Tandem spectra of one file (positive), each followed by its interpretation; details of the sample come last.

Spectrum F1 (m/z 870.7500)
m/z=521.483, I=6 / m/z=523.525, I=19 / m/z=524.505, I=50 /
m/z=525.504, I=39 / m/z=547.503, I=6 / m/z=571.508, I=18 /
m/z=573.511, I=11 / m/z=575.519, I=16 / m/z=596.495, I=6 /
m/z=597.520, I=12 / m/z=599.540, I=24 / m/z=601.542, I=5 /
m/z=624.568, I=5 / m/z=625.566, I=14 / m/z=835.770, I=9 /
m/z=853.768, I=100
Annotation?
Tentative composition C55H100NO6+. RT 65.3 min.

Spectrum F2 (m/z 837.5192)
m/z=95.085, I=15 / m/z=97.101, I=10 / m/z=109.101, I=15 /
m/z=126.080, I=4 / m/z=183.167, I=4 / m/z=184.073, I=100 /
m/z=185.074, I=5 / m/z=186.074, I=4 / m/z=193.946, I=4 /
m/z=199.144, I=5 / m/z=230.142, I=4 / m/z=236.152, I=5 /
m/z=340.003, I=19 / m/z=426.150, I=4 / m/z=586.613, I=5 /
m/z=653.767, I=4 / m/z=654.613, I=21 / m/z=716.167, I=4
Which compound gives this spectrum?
Small ions: 109.101 C8H13+, 97.101 C7H13+, 95.085 C7H11+. RT 65.4 min.

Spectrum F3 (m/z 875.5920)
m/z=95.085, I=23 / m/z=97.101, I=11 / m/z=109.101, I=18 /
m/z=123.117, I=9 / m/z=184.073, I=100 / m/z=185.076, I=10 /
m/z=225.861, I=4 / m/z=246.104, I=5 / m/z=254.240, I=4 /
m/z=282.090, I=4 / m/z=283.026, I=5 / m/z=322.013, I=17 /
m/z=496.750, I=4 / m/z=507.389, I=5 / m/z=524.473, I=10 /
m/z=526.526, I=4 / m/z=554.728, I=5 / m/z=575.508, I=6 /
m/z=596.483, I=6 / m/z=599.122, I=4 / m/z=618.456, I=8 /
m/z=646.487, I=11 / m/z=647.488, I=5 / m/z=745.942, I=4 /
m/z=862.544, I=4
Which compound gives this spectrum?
Small ions: 123.117 C9H15+, 109.101 C8H13+, 97.101 C7H13+, 95.085 C7H11+. RT 65.5 min.

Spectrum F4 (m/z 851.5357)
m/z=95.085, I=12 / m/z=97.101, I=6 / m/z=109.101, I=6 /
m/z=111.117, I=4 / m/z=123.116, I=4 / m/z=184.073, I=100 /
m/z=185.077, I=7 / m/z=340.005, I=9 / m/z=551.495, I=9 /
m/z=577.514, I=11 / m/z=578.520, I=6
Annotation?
Small ions: 109.101 C8H13+, 97.101 C7H13+, 95.085 C7H11+. RT 65.6 min.

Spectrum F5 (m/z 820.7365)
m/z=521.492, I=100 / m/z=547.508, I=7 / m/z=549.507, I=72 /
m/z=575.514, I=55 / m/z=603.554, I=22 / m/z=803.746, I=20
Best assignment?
Tentative composition C51H98NO6+. RT 65.8 min.

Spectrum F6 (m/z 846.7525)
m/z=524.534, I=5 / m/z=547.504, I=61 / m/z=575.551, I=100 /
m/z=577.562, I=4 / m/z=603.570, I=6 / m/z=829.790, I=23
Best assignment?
Tentative composition C53H100NO6+. A better scan would help confirm this. RT 65.8 min.

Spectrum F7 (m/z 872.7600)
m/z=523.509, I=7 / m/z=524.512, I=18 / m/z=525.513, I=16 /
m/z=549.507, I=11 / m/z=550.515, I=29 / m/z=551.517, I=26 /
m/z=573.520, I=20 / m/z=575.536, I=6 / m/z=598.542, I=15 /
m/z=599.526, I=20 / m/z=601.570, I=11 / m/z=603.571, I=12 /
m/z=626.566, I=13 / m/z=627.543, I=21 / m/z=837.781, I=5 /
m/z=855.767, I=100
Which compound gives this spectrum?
Tentative composition C55H100NO6+. The selected precursor is its M+2 isotope peak. RT 65.9 min.

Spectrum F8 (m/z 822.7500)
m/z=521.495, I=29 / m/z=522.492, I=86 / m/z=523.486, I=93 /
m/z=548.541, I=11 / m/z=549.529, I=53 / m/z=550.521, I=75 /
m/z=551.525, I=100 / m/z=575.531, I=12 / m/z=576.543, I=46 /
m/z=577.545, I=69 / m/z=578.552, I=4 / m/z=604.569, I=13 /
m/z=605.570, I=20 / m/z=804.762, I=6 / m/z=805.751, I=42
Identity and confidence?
Tentative composition C51H100NO6+. RT 65.9 min.

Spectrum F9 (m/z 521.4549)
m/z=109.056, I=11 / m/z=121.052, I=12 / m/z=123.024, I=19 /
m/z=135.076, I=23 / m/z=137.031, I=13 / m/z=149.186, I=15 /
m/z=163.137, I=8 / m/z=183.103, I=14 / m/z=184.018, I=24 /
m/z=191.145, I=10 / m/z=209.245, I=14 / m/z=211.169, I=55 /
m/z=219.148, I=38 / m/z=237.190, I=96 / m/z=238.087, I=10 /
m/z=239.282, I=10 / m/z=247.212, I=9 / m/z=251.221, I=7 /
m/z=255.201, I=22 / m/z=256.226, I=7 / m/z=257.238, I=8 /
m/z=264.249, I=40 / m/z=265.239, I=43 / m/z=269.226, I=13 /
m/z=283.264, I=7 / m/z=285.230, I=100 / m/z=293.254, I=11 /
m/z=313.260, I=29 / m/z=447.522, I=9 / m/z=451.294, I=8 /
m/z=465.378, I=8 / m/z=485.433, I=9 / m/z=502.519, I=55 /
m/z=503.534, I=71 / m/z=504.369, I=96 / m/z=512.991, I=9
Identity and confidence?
Composition C33H61O4+; not identified further. A better scan would help confirm this. Much of the strong signal is not assigned to this ion. RT 66.3 min.

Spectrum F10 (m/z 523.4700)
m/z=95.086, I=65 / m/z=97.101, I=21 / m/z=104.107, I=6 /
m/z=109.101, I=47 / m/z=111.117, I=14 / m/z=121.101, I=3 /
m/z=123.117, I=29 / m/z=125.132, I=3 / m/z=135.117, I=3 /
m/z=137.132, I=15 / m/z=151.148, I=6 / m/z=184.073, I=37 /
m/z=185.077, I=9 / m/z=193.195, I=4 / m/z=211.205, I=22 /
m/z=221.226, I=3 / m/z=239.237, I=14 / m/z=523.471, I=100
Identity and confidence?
Small ions: 151.148 C11H19+, 137.132 C10H17+, 123.117 C9H15+, 111.117 C8H15+, 109.101 C8H13+, 104.107 C5H14NO+, 97.101 C7H13+, 95.086 C7H11+. RT 66.3 min.

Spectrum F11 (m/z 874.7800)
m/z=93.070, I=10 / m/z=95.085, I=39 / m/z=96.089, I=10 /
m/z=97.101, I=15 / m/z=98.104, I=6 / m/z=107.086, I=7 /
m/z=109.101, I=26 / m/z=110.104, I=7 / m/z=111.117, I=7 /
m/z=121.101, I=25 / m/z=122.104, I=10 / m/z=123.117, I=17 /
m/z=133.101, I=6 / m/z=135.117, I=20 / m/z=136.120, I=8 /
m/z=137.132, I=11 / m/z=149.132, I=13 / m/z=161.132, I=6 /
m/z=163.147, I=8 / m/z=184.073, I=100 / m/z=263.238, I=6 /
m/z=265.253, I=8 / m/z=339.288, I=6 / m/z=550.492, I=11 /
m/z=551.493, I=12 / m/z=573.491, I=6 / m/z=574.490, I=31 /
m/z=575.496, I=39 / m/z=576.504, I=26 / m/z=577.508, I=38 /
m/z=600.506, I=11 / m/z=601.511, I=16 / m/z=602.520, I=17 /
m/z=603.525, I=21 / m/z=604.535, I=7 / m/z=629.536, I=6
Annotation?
Small ions: 163.147 C12H19+, 161.132 C12H17+, 149.132 C11H17+, 137.132 C10H17+, 135.117 C10H15+, 133.101 C10H13+, 123.117 C9H15+, 121.101 C9H13+, 111.117 C8H15+, 109.101 C8H13+, 107.086 C8H11+, 97.101 C7H13+, 95.085 C7H11+, 93.070 C7H9+. RT 66.5 min.

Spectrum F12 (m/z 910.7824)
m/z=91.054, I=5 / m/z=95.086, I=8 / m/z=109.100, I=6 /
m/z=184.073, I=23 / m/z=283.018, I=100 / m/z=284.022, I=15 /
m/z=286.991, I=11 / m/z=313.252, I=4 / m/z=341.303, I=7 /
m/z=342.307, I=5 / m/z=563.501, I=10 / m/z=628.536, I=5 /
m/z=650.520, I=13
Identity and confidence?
Tentative composition C58H104NO6+. Much of the strong signal is not assigned to this ion. RT 66.6 min.

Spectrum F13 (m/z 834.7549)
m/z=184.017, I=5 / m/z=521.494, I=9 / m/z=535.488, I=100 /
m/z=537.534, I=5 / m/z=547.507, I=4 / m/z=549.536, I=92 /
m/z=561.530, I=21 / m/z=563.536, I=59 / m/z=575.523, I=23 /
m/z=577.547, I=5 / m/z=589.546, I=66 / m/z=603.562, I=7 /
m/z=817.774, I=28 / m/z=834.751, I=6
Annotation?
Composition C52H100NO6+; not identified further. A better scan would help confirm this. RT 66.6 min.

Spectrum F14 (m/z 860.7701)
m/z=184.038, I=6 <C11H6NO2+> / m/z=547.540, I=5 / m/z=561.540, I=100 /
m/z=563.559, I=6 / m/z=575.560, I=88 / m/z=589.578, I=99 /
m/z=601.570, I=5 / m/z=603.578, I=16 / m/z=843.810, I=39
What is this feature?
Composition C54H102NO6+; not identified further. A better scan would help confirm this. RT 66.7 min.

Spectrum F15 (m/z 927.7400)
m/z=351.229, I=14 <C22H32NaO2+> / m/z=577.567, I=11 / m/z=599.540, I=99 <C40H71O3+> /
m/z=600.161, I=5 / m/z=623.575, I=5 / m/z=645.547, I=89 <C41H73O5+> /
m/z=649.636, I=5 / m/z=671.584, I=100 / m/z=910.838, I=9
Annotation?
Composition C59H100NaO6+; not identified further. Class: Glycerolipids. A better scan would help confirm this. RT 66.8 min.

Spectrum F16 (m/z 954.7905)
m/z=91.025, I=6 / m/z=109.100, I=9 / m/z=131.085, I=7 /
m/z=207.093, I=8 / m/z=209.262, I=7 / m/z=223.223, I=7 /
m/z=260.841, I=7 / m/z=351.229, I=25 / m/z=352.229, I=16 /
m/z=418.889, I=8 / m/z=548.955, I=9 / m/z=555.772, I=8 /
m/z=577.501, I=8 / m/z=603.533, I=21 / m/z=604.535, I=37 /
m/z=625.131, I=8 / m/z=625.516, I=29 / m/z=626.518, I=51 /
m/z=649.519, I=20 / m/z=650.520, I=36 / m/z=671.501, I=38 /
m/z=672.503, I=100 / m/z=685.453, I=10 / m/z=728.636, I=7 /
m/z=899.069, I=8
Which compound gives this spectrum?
Small ions: 131.085 C10H11+, 109.100 C8H13+. RT 66.8 min.

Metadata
Source: Homo sapiens
MS platform: LTQ Orbitrap Velos
Preparation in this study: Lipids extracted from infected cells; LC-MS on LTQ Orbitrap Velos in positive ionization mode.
This injection: material: cells; treatment: mock infection; time: 48 h post-infection; method: lipidomics, positive ionization, LTQ Orbitrap Velos; dose: MOI 5; strain: 2B4
Title: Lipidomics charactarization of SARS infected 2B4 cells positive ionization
Keywords: proteomics
MassIVE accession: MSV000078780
